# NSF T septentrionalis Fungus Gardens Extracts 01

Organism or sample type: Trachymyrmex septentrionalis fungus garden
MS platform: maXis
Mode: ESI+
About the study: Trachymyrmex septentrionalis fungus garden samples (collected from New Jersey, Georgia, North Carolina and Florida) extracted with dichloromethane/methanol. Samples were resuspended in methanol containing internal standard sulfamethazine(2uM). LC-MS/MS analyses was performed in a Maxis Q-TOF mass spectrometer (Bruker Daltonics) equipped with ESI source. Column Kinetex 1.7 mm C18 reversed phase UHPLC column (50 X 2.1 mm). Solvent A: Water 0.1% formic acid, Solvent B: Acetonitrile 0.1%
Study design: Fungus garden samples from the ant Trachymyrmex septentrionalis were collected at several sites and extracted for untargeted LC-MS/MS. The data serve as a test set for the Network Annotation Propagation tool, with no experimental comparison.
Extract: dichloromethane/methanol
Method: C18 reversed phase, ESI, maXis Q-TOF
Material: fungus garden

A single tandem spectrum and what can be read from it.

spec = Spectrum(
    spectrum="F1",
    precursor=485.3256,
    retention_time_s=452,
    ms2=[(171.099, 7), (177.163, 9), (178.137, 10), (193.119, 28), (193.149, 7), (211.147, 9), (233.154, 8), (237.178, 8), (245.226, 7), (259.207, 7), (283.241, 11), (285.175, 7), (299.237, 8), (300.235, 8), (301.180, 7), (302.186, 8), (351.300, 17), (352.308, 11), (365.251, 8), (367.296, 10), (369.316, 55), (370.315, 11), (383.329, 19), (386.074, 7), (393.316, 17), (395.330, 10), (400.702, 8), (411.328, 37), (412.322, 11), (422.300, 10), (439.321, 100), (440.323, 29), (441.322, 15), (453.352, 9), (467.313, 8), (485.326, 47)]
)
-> Likely formula C30H44O5 ([M+H]+, ion C30H45O5+). Estimated probability 0.73.
Structure candidates, most likely first: Medicagenic acid, CC1(C)CCC2(C(=O)O)CCC3(C)C(=CCC4C5(C)CC(O)C(O)C(C)(C(=O)O)C5CCC43C)C2C1 as [M+H-H2O]+: 0.06 | CC1CCC2(C(=O)O)CCC3(C(=O)O)C(=CCC4C5(C)CCC(=O)C(C)(C)C5CCC43C)C2C1C as [M+H]+: 0.05 | C=C(C)C1CCC2(C(=O)O)CCC3(C(=O)O)C(CCC4C5(C)CCC(=O)C(C)(C)C5CCC43C)C12 as [M+H]+: 0.04 | other: 0.85
Peak formulas, by exact mass: m/z 485.326 C30H45O5+ (precursor) | m/z 439.321 C29H43O3+ (loss of CH2O2) | m/z 422.300 C25H42O5+• | m/z 395.330 C28H43O+ (loss of C2H2O4) | m/z 393.316 C28H41O+ (loss of C2H4O4) | m/z 383.329 C27H43O+ | m/z 369.316 C26H41O+ | m/z 301.180 C19H25O3+ | m/z 299.237 C21H31O+ | m/z 283.241 C21H31+ | m/z 245.226 C18H29+ | m/z 233.154 C15H21O2+ | m/z 177.163 C13H21+
